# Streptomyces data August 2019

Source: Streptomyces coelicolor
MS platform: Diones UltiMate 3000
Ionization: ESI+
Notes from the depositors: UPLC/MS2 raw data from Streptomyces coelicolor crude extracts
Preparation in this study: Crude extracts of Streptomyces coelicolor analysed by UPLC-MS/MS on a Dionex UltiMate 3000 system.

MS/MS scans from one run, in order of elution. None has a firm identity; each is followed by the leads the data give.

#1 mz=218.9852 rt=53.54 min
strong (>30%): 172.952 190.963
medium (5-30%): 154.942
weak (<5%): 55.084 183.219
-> Likely inorganic or metal-containing ion.

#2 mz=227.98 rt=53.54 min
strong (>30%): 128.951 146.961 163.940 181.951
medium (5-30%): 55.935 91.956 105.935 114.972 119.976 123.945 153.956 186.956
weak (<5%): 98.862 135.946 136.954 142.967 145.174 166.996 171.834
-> Likely inorganic or metal-containing ion.

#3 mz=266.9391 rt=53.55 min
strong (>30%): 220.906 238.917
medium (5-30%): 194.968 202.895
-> Likely inorganic or metal-containing ion.

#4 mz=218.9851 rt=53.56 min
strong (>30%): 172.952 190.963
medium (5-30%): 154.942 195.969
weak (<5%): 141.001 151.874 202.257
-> Likely inorganic or metal-containing ion.

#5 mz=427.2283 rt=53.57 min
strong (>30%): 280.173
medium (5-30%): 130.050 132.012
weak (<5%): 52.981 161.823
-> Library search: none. No confident formula. By mass alone: 130.050 C5H8NO3+.

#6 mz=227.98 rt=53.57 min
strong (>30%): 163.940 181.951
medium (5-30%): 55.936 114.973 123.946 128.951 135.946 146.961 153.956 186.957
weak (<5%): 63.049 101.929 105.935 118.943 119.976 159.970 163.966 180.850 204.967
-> Likely inorganic or metal-containing ion.

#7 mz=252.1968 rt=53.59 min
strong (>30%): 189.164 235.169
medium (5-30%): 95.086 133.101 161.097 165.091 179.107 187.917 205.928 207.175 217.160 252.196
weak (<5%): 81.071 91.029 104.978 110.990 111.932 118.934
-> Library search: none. No confident formula. By mass alone: 95.086 C7H11+.

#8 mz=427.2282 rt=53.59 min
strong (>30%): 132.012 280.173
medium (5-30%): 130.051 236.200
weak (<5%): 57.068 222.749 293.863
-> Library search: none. No confident formula.

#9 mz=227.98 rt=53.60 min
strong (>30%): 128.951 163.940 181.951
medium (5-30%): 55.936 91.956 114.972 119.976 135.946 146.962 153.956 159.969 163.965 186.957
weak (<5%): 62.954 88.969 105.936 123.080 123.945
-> Likely inorganic or metal-containing ion.

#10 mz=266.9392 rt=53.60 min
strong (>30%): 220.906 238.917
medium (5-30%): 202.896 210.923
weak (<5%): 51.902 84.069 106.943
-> Likely inorganic or metal-containing ion.

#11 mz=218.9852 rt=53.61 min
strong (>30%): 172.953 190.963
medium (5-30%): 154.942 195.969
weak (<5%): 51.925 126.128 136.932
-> Likely inorganic or metal-containing ion.

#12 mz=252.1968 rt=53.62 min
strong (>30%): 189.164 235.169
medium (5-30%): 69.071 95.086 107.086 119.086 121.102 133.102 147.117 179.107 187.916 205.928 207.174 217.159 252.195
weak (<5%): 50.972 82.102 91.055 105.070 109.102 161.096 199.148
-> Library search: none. No confident formula. By mass alone: 121.102 C9H13+, 119.086 C9H11+, 107.086 C8H11+, 95.086 C7H11+, 69.071 C5H9+.

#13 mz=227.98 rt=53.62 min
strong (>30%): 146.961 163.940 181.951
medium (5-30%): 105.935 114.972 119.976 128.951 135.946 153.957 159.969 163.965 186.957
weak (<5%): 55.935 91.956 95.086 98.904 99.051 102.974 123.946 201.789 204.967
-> Likely inorganic or metal-containing ion.

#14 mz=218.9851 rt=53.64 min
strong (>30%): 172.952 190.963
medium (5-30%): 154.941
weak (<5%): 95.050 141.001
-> Likely inorganic or metal-containing ion.

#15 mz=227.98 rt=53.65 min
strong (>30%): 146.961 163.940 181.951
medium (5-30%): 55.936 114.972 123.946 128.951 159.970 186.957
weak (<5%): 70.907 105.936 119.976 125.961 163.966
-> Likely inorganic or metal-containing ion.

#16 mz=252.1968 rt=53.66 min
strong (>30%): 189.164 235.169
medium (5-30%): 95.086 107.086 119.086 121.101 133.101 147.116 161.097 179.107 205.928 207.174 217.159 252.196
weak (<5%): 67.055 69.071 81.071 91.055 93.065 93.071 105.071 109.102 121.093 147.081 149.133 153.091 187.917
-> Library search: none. No confident formula. By mass alone: 119.086 C9H11+, 107.086 C8H11+, 95.086 C7H11+.
